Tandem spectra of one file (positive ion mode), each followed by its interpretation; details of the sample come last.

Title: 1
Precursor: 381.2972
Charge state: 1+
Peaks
97.101  5.5 "C7H13+"
107.085  2.7 "C8H11+"
109.101  10.0 "C8H13+"
111.117  4.9 "C8H15+"
121.101  2.8 "C9H13+"
123.116  11.6 "C9H15+"
125.060  6.3 "C7H9O2+"
128.953  8.2
137.132  2.3 "C10H17+"
149.133  3.5
151.112  2.6 "C10H15O+"
151.148  3.3 "C11H19+"
163.147  2.4 "C12H19+"
177.163  2.6 "C13H21+"
203.937  2.1
230.876  2.0
321.212  2.4
335.332  4.5
338.377  6.0
340.882  5.9
363.322  3.9
381.298  100.0 "C21H42NaO4+ precursor"
ID: Best ion formula, uncertain: C21H42NaO4+. Estimated probability 0.78. tR 1835 s.

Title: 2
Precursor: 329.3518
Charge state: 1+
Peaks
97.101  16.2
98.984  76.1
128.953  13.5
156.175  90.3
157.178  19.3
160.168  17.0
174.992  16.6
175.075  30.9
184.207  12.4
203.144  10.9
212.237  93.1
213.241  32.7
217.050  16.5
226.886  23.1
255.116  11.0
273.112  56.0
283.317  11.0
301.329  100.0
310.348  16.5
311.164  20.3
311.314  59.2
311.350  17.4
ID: Low-mass fragments fit 156.175 C10H22N+, 97.101 C7H13+. tR 1807 s.

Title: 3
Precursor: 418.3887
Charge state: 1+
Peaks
95.048  13.9 "C6H7O+"
97.101  21.5 "C7H13+"
108.061  11.3
113.059  76.5 "C6H9O2+"
128.954  42.3
131.070  100.0 "C6H11O3+"
150.171  14.8
201.111  16.9
233.033  12.1
320.282  13.2
325.152  12.7
361.321  49.2
ID: Best ion formula, uncertain: C24H52NO4+. Estimated probability 0.60. tR 1872 s.

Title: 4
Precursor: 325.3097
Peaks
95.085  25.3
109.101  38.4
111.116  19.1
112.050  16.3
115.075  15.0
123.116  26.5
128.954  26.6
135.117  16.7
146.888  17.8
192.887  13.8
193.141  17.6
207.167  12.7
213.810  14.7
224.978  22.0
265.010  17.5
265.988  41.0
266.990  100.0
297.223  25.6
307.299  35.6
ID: Best ion formula, uncertain: C21H41O2+. tR 1826 s.

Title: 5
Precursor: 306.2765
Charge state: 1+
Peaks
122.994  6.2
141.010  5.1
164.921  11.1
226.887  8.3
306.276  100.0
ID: Best ion formula, uncertain: C18H37NNaO+. This ion alone may not settle the call. tR 1890 s.

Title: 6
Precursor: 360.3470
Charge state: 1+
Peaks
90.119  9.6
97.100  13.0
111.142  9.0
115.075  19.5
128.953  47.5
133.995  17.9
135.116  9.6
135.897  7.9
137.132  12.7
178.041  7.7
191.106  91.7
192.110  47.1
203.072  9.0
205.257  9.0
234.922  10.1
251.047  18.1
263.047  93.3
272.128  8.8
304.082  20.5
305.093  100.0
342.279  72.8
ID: Best ion formula, uncertain: C21H46NO3+. A better scan would help confirm this. tR 1775 s.

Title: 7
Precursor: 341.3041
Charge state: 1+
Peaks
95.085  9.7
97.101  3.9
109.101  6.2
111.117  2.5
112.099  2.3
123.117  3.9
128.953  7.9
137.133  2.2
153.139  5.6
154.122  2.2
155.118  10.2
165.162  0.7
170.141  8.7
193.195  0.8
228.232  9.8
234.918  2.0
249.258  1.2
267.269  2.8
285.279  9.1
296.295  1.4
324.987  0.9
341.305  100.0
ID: Best ion formula, uncertain: C21H41O3+. tR 1846 s.

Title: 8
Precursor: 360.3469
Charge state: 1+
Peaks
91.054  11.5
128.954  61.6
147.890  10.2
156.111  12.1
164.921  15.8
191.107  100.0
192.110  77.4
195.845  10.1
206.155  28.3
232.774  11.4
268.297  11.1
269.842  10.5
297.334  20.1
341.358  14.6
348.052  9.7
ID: Best ion formula, uncertain: C21H46NO3+. A better scan would help confirm this. tR 1838 s.

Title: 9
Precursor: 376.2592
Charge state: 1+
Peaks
110.060  0.6 "C6H8NO+"
128.953  1.4
250.180  1.4 "C15H24NO2+"
293.185  1.6 "C16H25N2O3+ loss of C5H9N"
302.187  1.3
358.254  0.7
358.308  1.1
376.259  100.0 "C21H34N3O3+ precursor"
ID: Best ion formula, uncertain: C21H34N3O3+. Estimated probability 0.74. tR 1767 s.

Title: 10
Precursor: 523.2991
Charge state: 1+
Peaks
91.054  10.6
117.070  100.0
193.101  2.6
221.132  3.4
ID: Tentative formulas, best first: C39H39O+ 0.72. If right, neutral C39H38O, [M+H]+. Assuming C39H39O+: assigned ions: 117.070 C9H9+, 91.054 C7H7+. tR 1832 s.

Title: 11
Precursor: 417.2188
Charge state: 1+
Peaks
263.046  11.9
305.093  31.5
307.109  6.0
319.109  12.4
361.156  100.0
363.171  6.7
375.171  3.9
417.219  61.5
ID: Mass differences fit C4H8 to 361.156. Tentative formulas, best first: C24H34O4P+ 0.44. tR 1774 s.

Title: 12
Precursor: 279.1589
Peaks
132.858  7.1
149.023  100.0 "C8H5O3+"
166.029  8.4
219.051  7.9
ID: Ion C16H23O4+, likely [M+H]+ of C16H22O4; structure open. Class: Benzene and substituted derivatives. Estimated probability 0.78. tR 1904 s.
Chance of each structure for C16H22O4 [M+H]+: 0.30 Dibutyl phthalate, CCCCOC(=O)c1ccccc1C(=O)OCCCC | 0.08 Diisobutyl phthalate, CC(C)COC(=O)c1ccccc1C(=O)OCC(C)C | 0.07 Octyl hydrogen phthalate, CCCCCCCCOC(=O)c1ccccc1C(=O)O | 0.03 2-Methyl butyl propyl phthalate, CCCOC(=O)c1ccccc1C(=O)OCC(C)CC | 0.52 not listed

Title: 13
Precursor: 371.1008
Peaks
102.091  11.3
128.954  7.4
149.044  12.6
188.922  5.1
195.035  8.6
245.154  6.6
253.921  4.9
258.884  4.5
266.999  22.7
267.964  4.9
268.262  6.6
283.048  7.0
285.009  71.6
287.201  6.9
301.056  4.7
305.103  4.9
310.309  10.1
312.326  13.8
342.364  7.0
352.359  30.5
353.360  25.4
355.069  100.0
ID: Reads as siloxane background ion. Estimated probability 0.95. tR 1875 s.

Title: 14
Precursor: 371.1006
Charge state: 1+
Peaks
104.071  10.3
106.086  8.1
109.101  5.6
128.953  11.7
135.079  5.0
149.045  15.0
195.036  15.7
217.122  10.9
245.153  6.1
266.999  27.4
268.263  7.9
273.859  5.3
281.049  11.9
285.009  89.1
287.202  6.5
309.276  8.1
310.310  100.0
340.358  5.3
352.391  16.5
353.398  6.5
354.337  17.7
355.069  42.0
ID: Low-mass fragments fit 109.101 C8H13+, 106.086 C4H12NO2+, 104.071 C4H10NO2+. tR 1783 s.

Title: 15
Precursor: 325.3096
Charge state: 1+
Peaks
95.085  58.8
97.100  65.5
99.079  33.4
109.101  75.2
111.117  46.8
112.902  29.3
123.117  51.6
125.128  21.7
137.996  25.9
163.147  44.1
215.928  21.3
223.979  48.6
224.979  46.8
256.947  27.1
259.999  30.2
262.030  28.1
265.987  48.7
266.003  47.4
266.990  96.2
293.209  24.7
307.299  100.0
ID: Best ion formula, uncertain: C21H41O2+. tR 1889 s.

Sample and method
Organism or sample type: Homo sapiens
MS platform: LTQ Orbitrap Velos
Material: primary lung fibroblasts
Time: 0 h
Method: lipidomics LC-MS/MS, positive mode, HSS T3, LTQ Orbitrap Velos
Treatment: mock infection (no virus)
Dataset: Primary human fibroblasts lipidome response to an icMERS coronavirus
